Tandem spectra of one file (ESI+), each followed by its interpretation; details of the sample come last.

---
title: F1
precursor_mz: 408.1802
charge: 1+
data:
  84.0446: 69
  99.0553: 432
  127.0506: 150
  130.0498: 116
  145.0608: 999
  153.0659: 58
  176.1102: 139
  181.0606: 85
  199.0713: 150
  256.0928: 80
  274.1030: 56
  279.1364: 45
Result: Tentative composition C16H30N3O7S+. Likely class: Carboxylic acids and derivatives. Estimated probability 0.65. RT = 2.5 min.
Possible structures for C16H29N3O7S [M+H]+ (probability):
CCCCCCS(=O)CC(NC(=O)CCC(N)C(=O)O)C(=O)NCC(=O)O (in silico), p=0.11
CCCC(CCO)SCC(NC(=O)CCC(N)C(=O)O)C(=O)NCC(=O)O, p=0.03
none of these, p=0.86
Peaks:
279.1364 = C11H23N2O4S+
274.1030 = C10H16N3O6+
256.0928 = C10H14N3O5+
199.0713 = C8H11N2O4+
181.0606 = C8H9N2O3+
176.1102 = C8H18NOS+
153.0659 = C7H9N2O2+
145.0608 = C5H9N2O3+
130.0498 = C5H8NO3+
127.0506 = C5H7N2O2+
99.0553 = C4H7N2O+
84.0446 = C4H6NO+

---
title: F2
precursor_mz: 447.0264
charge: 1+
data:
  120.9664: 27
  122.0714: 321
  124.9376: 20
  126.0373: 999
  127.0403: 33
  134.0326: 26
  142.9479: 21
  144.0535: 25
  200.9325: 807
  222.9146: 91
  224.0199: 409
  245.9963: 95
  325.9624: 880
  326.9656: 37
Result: [M+Na]+ of C12H18N4O7P2S; best candidate, uncertain: Thiamine pyrophosphate, Cc1ncc(C[n+]2csc(CCOP(=O)([O-])OP(=O)(O)O)c2C)c(N)n1. Estimated probability 0.70. RT = 0.3 min.
Possible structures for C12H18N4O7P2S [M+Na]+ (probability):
Thiamine pyrophosphate, Cc1ncc(C[n+]2csc(CCOP(=O)([O-])OP(=O)(O)O)c2C)c(N)n1, p=0.70
none of these, p=0.30
Peaks:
126.0373 = C6H8NS+
122.0714 = C6H8N3+

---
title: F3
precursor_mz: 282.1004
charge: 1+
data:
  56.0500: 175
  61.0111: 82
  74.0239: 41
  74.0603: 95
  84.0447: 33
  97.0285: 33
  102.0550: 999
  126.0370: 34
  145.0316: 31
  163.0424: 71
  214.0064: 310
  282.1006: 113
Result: Tentative composition C10H20NO6S+. This ion alone may not settle the call. Estimated probability 0.74. RT = 0.3 min.
Peaks:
282.1006 = C10H20NO6S+ precursor
163.0424 = C6H11O3S+
102.0550 = C4H8NO2+
74.0603 = C3H8NO+
74.0239 = C2H4NO2+
61.0111 = C2H5S+
56.0500 = C3H6N+

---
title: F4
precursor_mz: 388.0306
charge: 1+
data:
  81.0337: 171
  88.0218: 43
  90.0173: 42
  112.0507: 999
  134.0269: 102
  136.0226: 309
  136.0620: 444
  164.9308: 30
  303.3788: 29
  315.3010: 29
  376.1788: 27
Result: [M+H]+ of C9H15N3O10P2; best candidate, uncertain: 2'-deoxycytidine 5'-diphosphate, Nc1ccn(C2CC(O)C(COP(=O)(O)OP(=O)(O)O)O2)c(=O)n1. Estimated probability 0.61. RT = 0.3 min.
Possible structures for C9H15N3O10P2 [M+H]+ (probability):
2'-deoxycytidine 5'-diphosphate, Nc1ccn(C2CC(O)C(COP(=O)(O)OP(=O)(O)O)O2)c(=O)n1, p=0.61
2'-Deoxycytidine 3',5'-diphosphate, Nc1ccn(C2CC(OP(=O)(O)O)C(COP(=O)(O)O)O2)c(=O)n1, p=0.21
none of these, p=0.18
Peaks:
112.0507 = C4H6N3O+
81.0337 = C5H5O+

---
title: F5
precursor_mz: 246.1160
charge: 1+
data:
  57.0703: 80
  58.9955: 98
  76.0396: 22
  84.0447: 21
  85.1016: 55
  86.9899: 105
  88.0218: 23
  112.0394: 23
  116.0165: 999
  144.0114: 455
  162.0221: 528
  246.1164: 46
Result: Tentative composition C11H20NO3S+. Likely class: Carboxylic acids and derivatives. Estimated probability 0.61. RT = 3.2 min.
Peaks:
246.1164 = C11H20NO3S+ precursor
162.0221 = C5H8NO3S+ loss of C6H12
144.0114 = C5H6NO2S+
116.0165 = C4H6NOS+
86.9899 = C3H3OS+
85.1016 = C6H13+
58.9955 = C2H3S+
57.0703 = C4H9+

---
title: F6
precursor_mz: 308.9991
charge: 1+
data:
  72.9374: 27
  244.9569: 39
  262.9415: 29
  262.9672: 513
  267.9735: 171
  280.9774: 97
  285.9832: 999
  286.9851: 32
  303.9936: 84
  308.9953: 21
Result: Reads as inorganic or metal-containing ion. Estimated probability 0.80. RT = 0.8 min

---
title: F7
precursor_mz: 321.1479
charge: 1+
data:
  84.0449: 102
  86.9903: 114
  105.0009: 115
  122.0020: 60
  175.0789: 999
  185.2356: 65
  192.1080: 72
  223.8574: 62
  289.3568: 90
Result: Tentative composition C13H25N2O5S+. Estimated probability 0.71. RT = 3.1 min.
Peaks:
175.0789 = C8H15O2S+
105.0009 = C3H5O2S+
86.9903 = C3H3OS+
84.0449 = C4H6NO+

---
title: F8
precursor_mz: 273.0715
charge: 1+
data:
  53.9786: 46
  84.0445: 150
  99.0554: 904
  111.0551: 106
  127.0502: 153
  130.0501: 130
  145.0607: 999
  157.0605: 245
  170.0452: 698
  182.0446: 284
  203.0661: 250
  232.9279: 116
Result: Tentatively Lactivicin, CC(=O)NC1CON(C2(C(=O)O)CCC(=O)O2)C1=O or a related isomer (C10H12N2O7, [M+H]+). Likely class: Carboxylic acids and derivatives. Estimated probability 0.66. RT = 0.4 min.
Possible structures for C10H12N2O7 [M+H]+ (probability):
Lactivicin, CC(=O)NC1CON(C2(C(=O)O)CCC(=O)O2)C1=O, p=0.66
none of these, p=0.34
Peaks:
203.0661 = C7H11N2O5+ loss of C3H2O2
182.0446 = C8H8NO4+ loss of C2H5NO3
170.0452 = C7H8NO4+
157.0605 = C6H9N2O3+
145.0607 = C5H9N2O3+
130.0501 = C5H8NO3+
127.0502 = C5H7N2O2+
111.0551 = C5H7N2O+
99.0554 = C4H7N2O+
84.0445 = C4H6NO+

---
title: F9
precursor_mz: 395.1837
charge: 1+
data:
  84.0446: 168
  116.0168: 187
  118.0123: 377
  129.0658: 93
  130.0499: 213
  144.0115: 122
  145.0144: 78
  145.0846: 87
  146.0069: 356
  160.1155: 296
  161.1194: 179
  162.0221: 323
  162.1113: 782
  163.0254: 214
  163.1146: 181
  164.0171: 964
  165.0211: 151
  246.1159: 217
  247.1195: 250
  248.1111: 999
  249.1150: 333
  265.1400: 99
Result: Unassigned. RT = 3.4 min

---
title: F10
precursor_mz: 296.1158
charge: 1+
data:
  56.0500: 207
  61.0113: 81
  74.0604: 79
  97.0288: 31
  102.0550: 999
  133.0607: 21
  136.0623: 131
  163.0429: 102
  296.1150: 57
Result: Ranked ion formulas (unconfirmed): C13H19N3O3P+ 0.17. RT = 0.3 min

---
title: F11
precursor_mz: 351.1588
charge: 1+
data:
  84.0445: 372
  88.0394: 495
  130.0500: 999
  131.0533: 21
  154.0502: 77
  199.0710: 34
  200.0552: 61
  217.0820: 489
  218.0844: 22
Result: Tentative composition C14H27N2O6S+. Likely class: Carboxylic acids and derivatives. Estimated probability 0.59. RT = 2.4 min.
Peaks:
217.0820 = C8H13N2O5+
200.0552 = C8H10NO5+
154.0502 = C7H8NO3+
130.0500 = C5H8NO3+
88.0394 = C3H6NO2+
84.0445 = C4H6NO+

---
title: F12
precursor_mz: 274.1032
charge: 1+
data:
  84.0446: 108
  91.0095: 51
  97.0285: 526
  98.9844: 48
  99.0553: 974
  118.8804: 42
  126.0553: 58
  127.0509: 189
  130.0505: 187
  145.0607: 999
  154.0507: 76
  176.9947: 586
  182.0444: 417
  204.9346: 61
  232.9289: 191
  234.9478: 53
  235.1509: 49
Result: Neutral losses: C5H7NO3 to 145.0607. RT = 0.4 min

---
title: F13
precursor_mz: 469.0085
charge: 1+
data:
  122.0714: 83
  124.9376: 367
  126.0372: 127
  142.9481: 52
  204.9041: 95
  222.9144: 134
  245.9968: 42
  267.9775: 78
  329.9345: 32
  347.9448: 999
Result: Reads as inorganic or metal-containing ion. Estimated probability 0.65. RT = 0.3 min

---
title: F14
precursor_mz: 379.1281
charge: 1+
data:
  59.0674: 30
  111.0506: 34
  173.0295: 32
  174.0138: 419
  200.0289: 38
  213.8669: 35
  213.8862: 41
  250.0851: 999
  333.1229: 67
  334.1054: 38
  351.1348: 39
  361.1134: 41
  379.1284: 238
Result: Neutral losses: C5H7NO3 to 250.0851. Ranked ion formulas (unconfirmed): C13H23N4O7S+ 0.26. RT = 3.5 min

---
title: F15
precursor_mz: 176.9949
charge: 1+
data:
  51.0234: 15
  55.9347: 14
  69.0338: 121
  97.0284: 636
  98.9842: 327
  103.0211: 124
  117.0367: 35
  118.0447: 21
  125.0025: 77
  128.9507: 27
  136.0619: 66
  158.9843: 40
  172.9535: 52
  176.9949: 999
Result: Likely formula C7H6O3 ([M+K]+, ion C7H6KO3+). This ion alone may not settle the call. Estimated probability 0.78. RT = 0.4 min.
Peaks:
176.9949 = C7H6KO3+ precursor
158.9843 = C7H4KO2+ loss of H2O
97.0284 = C5H5O2+ loss of C2HKO
69.0338 = C4H5O+

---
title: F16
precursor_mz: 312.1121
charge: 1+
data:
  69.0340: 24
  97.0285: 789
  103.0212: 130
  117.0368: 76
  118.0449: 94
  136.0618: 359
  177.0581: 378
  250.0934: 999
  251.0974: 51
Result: [M]+ of C12H18N5O3S, probably 5'-(dimethylsulfonio)-5'-deoxyadenosine, C[S+](C)CC1OC(n2cnc3c(N)ncnc32)C(O)C1O. Likely class: 5'-deoxyribonucleosides. Estimated probability 0.73. RT = 0.3 min.
Possible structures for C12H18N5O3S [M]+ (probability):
5'-(dimethylsulfonio)-5'-deoxyadenosine, C[S+](C)CC1OC(n2cnc3c(N)ncnc32)C(O)C1O, p=0.73
none of these, p=0.27
Peaks:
250.0934 = C10H12N5O3+ (*CC1OC(n2cnc3c(N)ncnc32)C(O)C1O)
177.0581 = C7H13O3S+
136.0618 = C5H6N5+ protonated adenine
117.0368 = C5H9OS+
103.0212 = C4H7OS+
97.0285 = C5H5O2+

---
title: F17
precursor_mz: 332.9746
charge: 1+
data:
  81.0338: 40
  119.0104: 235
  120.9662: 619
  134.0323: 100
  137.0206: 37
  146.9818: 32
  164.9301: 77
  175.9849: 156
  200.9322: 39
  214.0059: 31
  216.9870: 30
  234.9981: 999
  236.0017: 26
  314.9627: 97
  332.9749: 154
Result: Tentatively Ribulose 1,5-bisphosphate, O=C(COP(=O)(O)O)C(O)C(O)COP(=O)(O)O or a related isomer (C5H12O11P2, [M+Na]+). Estimated probability 0.60. RT = 0.3 min.
Possible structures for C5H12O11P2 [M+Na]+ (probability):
Ribulose 1,5-bisphosphate, O=C(COP(=O)(O)O)C(O)C(O)COP(=O)(O)O, p=0.39
O=P(O)(O)OP(=O)(O)OCC1OC(O)C(O)C1O, p=0.07
Ribose 1,5-bisphosphate, O=P(O)(O)OCC1OC(OP(=O)(O)O)C(O)C1O, p=0.06
ribofuranose-2,5-bisphosphate, O=P(O)(O)OCC1OC(O)C(OP(=O)(O)O)C1O, p=0.04
none of these, p=0.44
Peaks:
332.9749 = C5H12NaO11P2+ precursor
234.9981 = C5H9NaO7P+ loss of H3PO4

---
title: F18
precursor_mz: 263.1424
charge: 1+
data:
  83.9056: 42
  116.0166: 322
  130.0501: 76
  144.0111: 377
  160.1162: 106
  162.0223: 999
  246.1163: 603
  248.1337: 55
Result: Likely 2-[[(2R)-2-amino-3-hexylsulfanylpropanoyl]amino]acetic acid, CCCCCCSCC(N)C(=O)NCC(=O)O or a close isomer (C11H22N2O3S, [M+H]+). Likely class: Carboxylic acids and derivatives. Estimated probability 0.75. RT = 3.2 min.
Possible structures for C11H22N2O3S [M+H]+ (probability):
2-[[(2R)-2-amino-3-hexylsulfanylpropanoyl]amino]acetic acid, CCCCCCSCC(N)C(=O)NCC(=O)O, p=0.75
none of these, p=0.25
Peaks:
246.1163 = C11H20NO3S+ loss of NH3
162.0223 = C5H8NO3S+
160.1162 = C8H18NS+
144.0111 = C5H6NO2S+
130.0501 = C5H8NO3+
116.0166 = C4H6NOS+

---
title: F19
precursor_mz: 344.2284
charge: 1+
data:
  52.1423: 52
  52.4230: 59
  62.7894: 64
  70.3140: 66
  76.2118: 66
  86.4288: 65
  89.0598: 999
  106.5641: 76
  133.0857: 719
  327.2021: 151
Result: C14H30O8, seen as [M+NH4]+; assigned to heptaethylene glycol, OCCOCCOCCOCCOCCOCCOCCO. Likely class: Organooxygen compounds. Estimated probability 0.95. RT = 2.3 min.
Possible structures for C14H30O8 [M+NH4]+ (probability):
heptaethylene glycol, OCCOCCOCCOCCOCCOCCOCCO, p=0.95
none of these, p=0.05
Peaks:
327.2021 = C14H31O8+ loss of NH3
133.0857 = C6H13O3+ (*CCOCCOCCO)
89.0598 = C4H9O2+ (*CCOCCO)

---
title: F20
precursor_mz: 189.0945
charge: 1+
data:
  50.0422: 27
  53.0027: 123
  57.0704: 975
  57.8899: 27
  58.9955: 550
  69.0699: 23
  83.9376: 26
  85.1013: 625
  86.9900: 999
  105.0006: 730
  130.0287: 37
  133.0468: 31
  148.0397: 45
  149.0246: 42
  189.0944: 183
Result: Likely formula C9H16O2S ([M+H]+, ion C9H17O2S+). Estimated probability 0.79. RT = 3.1 min.
Possible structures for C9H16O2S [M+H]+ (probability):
ethyl 2-tert-butylsulfanylprop-2-enoate, C=C(SC(C)(C)C)C(=O)OCC, p=0.05
ethyl (Z)-3-butylsulfanylprop-2-enoate, CCCCSC=CC(=O)OCC, p=0.05
none of these, p=0.90
Peaks:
189.0944 = C9H17O2S+ precursor
105.0006 = C3H5O2S+ loss of C6H12
86.9900 = C3H3OS+
85.1013 = C6H13+
58.9955 = C2H3S+
57.0704 = C4H9+
53.0027 = C3HO+

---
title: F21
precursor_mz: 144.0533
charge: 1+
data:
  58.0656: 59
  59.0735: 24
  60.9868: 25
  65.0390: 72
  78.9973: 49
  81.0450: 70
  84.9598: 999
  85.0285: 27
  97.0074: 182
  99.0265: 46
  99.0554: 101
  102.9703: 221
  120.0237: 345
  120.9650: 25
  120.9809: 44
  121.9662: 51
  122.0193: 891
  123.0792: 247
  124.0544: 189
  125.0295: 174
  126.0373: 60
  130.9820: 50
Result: Composition C6H7N3Na+; not identified further. This ion alone may not settle the call. Much of the strong signal is not assigned to this ion. RT = 0.3 min

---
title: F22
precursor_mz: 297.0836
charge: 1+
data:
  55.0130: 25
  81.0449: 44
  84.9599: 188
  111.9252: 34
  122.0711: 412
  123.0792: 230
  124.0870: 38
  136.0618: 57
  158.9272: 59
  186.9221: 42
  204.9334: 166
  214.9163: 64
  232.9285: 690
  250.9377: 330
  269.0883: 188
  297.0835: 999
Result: Tentative composition C12H17N4OS2+. RT = 1.9 min

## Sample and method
Mass spectrometer: Q Exactive
Run details: material: Sigma chemical standard mixture; method: C18 reversed-phase UHPLC, Q Exactive, LC-MS/MS; run type: standard
Dataset: ONR - Primary - Standards
MassIVE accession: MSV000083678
